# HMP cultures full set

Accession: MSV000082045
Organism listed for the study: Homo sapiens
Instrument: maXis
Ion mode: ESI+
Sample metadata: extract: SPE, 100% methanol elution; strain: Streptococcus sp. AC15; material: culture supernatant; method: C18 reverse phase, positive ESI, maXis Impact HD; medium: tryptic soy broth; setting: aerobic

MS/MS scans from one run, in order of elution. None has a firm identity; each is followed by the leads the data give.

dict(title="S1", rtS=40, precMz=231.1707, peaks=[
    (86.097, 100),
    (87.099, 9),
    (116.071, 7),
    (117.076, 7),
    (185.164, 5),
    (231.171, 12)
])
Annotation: The ion is C11H23N2O3+. Class: Carboxylic acids and derivatives. A better scan would help confirm this. (p = 0.97).
Fragment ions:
86.097 C5H12N+
116.071 C5H10NO2+
185.164 C10H21N2O+ (loss of CH2O2)
231.171 C11H23N2O3+ (precursor)

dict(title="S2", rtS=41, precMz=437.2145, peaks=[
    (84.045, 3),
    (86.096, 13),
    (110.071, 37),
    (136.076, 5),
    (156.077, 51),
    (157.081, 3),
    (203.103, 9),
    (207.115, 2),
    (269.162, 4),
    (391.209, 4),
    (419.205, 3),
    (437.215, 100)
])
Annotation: Ion C19H29N6O6+, likely [M+H-H2O]+ of C19H30N6O7; structure open. Class: Polypeptides. A better scan would help confirm this. (p = 0.81).
Fragment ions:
84.045 C4H6NO+
86.096 C5H12N+
110.071 C5H8N3+
136.076 C8H10NO+
156.077 C6H10N3O2+
391.209 C18H27N6O4+ (loss of CH2O2)
419.205 C19H27N6O5+ (loss of H2O)
437.215 C19H29N6O6+ (precursor)
Chance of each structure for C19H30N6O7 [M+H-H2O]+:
0.11 CCC(C)C(NC(=O)CNC(=O)C(N)CCC(=O)O)C(=O)NC(Cc1cnc[nH]1)C(=O)O (in silico)
0.89 none of these

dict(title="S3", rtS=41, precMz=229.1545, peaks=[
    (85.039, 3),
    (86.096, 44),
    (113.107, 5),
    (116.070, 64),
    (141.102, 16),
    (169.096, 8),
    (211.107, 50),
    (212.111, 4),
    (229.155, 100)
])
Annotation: Tentatively 1-[(2S)-2-aminohexanoyl]pyrrolidine-2-carboxylic acid, CCCCC(N)C(=O)N1CCCC1C(=O)O or a related isomer (C11H20N2O3, [M+H]+). Class: Carboxylic acids and derivatives. (p = 0.50).
Fragment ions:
85.039 C3H5N2O+
86.096 C5H12N+
113.107 C6H13N2+
116.070 C5H10NO2+
141.102 C7H13N2O+ (loss of C4H8O2)
169.096 C8H13N2O2+ (loss of C3H8O)
229.155 C11H21N2O3+ (precursor)

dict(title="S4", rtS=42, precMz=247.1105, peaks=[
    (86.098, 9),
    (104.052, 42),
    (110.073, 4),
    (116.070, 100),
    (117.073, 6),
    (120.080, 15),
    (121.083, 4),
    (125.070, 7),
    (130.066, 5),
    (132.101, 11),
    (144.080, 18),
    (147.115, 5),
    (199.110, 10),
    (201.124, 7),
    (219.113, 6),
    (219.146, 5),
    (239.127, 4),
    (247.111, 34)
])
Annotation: [M+H]+ of C10H18N2O3S; probably Methionylproline, CSCCC(N)C(=O)N1CCCC1C(=O)O or a near isomer. Class: Carboxylic acids and derivatives. (p = 0.72).
Fragment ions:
104.052 C4H10NS+
116.070 C5H10NO2+
125.070 C6H9N2O+
132.101 C6H14NO2+
144.080 C10H10N+
201.124 C9H17N2O3+ (loss of CH2S)
247.111 C10H19N2O3S+ (precursor)
Chance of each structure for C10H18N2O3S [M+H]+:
0.72 Methionylproline, CSCCC(N)C(=O)N1CCCC1C(=O)O
0.28 none of these

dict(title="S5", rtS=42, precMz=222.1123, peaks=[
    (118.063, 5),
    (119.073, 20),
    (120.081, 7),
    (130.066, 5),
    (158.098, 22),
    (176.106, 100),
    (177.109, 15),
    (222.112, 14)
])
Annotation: [M+H]+ of C12H15NO3; best candidate, uncertain: 2-(2-oxopropylamino)-3-phenylpropanoic acid, CC(=O)CNC(Cc1ccccc1)C(=O)O. (p = 0.52).
Fragment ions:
119.073 C8H9N+•
130.066 C9H8N+ (loss of C3H8O3)
176.106 C11H14NO+ (loss of CH2O2)
222.112 C12H16NO3+ (precursor)
Chance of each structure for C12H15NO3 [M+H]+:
0.52 2-(2-oxopropylamino)-3-phenylpropanoic acid, CC(=O)CNC(Cc1ccccc1)C(=O)O
0.48 none of these

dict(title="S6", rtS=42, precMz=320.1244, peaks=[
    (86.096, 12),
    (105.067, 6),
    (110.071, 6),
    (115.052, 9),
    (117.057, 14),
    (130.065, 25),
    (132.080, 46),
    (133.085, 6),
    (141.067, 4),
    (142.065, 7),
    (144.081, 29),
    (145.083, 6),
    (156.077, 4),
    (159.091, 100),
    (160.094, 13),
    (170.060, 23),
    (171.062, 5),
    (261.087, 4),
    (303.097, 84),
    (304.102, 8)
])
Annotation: Tentatively Tryptophyl-Aspartate, NC(Cc1c[nH]c2ccccc12)C(=O)NC(CC(=O)O)C(=O)O or a related isomer (C15H17N3O5, [M+H]+). Class: Carboxylic acids and derivatives. (p = 0.69).
Fragment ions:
86.096 C5H12N+
110.071 C5H8N3+
117.057 C8H7N+•
130.065 C9H8N+
132.080 C9H10N+
142.065 C10H8N+
144.081 C10H10N+
156.077 C6H10N3O2+
159.091 C10H11N2+
170.060 C11H8NO+
261.087 C13H13N2O4+ (loss of C2H5NO)
303.097 C15H15N2O5+ (loss of NH3)
Chance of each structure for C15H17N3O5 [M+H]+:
0.69 Tryptophyl-Aspartate, NC(Cc1c[nH]c2ccccc12)C(=O)NC(CC(=O)O)C(=O)O
0.31 none of these

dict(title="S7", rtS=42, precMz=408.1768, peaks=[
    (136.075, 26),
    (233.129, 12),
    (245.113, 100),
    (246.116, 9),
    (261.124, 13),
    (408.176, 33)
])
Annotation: [M+H]+ of C19H25N3O7; probably Tyr-Pro-Glu, NC(Cc1ccc(O)cc1)C(=O)N1CCCC1C(=O)NC(CCC(=O)O)C(=O)O or a near isomer. Class: Polypeptides. (p = 0.77).
Fragment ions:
136.075 C8H10NO+
233.129 C13H17N2O2+
245.113 C10H17N2O5+
261.124 C14H17N2O3+
408.176 C19H26N3O7+ (precursor)
Chance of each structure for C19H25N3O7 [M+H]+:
0.77 Tyr-Pro-Glu, NC(Cc1ccc(O)cc1)C(=O)N1CCCC1C(=O)NC(CCC(=O)O)C(=O)O
0.23 none of these

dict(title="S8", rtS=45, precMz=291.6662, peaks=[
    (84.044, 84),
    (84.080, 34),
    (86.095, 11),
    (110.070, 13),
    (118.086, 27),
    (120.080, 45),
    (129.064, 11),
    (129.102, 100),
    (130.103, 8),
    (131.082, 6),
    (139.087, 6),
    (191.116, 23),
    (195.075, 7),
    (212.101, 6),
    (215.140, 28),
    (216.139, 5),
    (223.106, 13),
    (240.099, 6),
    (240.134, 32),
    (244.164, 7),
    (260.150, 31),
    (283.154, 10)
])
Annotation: By mass alone: 86.095 C5H12N+, 84.080 C5H10N+. Possible markers: 84.080 (lysine or pipecolate immonium). No confident formula. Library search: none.

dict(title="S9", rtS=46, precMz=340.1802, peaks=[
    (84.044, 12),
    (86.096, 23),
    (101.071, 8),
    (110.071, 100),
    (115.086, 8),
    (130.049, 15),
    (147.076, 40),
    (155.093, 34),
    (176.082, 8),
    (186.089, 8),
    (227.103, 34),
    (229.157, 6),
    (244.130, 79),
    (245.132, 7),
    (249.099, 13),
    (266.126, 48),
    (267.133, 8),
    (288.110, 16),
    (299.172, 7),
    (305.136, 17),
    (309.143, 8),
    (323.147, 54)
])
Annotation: By mass alone: 130.049 C5H8NO3+, 115.086 C5H11N2O+, 101.071 C4H9N2O+, 86.096 C5H12N+, 84.044 C4H6NO+. Possible markers: 86.096 (leucine or isoleucine immonium). No confident formula. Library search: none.

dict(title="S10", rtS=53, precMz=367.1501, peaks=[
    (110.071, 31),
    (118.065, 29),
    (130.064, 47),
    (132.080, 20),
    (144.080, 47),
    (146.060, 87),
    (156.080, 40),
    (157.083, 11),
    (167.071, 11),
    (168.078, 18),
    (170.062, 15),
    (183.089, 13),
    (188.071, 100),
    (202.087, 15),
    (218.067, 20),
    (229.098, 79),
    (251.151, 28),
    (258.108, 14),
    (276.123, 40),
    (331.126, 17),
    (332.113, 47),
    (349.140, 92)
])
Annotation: [M+H]+ of C17H22N2O7; best candidate, uncertain: 1-beta-D-Glucopyranosyl-L-tryptophan, NC(Cc1cn(C2OC(CO)C(O)C(O)C2O)c2ccccc12)C(=O)O. Class: Nucleoside and nucleotide analogues. (p = 0.68).
Fragment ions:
118.065 C8H8N+
130.064 C9H8N+
132.080 C9H10N+
144.080 C10H10N+
146.060 C9H8NO+
156.080 C11H10N+
167.071 C9H11O3+
168.078 C9H12O3+•
183.089 C9H13NO3+•
188.071 C11H10NO2+
202.087 C12H12NO2+
218.067 C8H12NO6+
229.098 C13H13N2O2+
251.151 C14H21NO3+•
258.108 C12H18O6+•
276.123 C15H18NO4+ (loss of C2H5NO3)
331.126 C17H19N2O5+ (loss of 2 H2O)
332.113 C17H18NO6+ (loss of H2O + NH3)
349.140 C17H21N2O6+ (loss of H2O)
Chance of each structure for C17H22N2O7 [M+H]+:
0.68 1-beta-D-Glucopyranosyl-L-tryptophan, NC(Cc1cn(C2OC(CO)C(O)C(O)C2O)c2ccccc12)C(=O)O
0.09 Tryptophan 2-C-mannoside, NC(Cc1c(C2OC(CO)C(O)C(O)C2O)[nH]c2ccccc12)C(=O)O
0.23 none of these

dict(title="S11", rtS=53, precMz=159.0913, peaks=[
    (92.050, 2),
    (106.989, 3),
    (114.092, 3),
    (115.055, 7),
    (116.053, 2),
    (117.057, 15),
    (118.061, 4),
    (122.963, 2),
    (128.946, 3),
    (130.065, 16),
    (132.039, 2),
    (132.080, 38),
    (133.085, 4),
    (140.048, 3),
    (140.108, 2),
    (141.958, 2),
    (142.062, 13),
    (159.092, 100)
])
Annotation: The ion is C10H11N2+. A better scan would help confirm this. (p = 0.98).
Fragment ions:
92.050 C6H6N+ (loss of C4H5N)
115.055 C9H7+ (loss of CH4N2)
117.057 C8H7N+•
130.065 C9H8N+ (loss of CH3N)
132.080 C9H10N+ (loss of HCN)
159.092 C10H11N2+ (precursor)
Chance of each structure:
0.17 1,2,3,4-tetrahydropyrrolo[2,3-b]indole, c1ccc2c3c([nH]c2c1)NCC3 as [M+H]+
0.03 2-amino-1-(1H-indol-3-yl)ethanol, NCC(O)c1c[nH]c2ccccc12 as [M+H-H2O]+
0.80 none of these

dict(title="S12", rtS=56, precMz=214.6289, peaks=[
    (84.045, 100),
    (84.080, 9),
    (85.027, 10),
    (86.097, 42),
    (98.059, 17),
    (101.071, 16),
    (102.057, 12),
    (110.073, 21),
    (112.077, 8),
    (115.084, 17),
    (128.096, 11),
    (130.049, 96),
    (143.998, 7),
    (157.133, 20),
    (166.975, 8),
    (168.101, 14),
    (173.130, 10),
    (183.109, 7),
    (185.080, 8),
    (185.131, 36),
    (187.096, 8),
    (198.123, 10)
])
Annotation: No confident formula. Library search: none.

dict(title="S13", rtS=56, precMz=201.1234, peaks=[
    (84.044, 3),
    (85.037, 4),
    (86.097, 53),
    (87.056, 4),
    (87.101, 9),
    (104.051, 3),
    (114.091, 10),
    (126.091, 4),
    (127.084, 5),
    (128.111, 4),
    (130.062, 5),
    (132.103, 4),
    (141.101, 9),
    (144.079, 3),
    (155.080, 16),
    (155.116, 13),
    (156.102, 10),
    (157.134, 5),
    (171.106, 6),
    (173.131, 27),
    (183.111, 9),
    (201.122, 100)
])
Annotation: Ion C9H17N2O3+, likely [M+H]+ of C9H16N2O3; structure open.

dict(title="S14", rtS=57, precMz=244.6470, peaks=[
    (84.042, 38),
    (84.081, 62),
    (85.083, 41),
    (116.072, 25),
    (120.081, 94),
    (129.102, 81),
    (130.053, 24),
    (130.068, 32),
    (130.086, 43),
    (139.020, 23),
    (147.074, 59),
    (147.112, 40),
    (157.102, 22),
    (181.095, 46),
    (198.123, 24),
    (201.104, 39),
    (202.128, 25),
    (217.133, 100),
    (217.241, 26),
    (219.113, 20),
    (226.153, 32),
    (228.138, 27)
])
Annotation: No confident formula. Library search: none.

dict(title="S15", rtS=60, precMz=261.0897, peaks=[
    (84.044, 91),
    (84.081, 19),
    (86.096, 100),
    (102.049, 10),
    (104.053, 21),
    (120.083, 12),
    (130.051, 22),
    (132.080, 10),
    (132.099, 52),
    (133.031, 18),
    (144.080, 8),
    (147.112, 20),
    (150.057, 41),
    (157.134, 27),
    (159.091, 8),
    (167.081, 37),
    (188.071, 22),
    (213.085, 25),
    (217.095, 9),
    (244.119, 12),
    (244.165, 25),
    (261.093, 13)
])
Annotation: Tentatively PyroGlu-Met, CSCCC(NC(=O)C1CCC(=O)N1)C(=O)O or a related isomer (C10H16N2O4S, [M+H]+). Class: Carboxylic acids and derivatives. (p = 0.55).
Fragment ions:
84.044 C4H6NO+
84.081 C5H10N+
86.096 C5H12N+
104.053 C4H10NS+
130.051 C5H8NO3+
132.080 C9H10N+
133.031 C5H9O2S+
147.112 C6H15N2O2+
150.057 C5H12NO2S+
157.134 C8H17N2O+
159.091 C10H11N2+
167.081 C8H11N2O2+ (loss of C2H6O2S)
213.085 C9H13N2O4+ (loss of CH4S)
261.093 C10H17N2O4S+ (precursor)
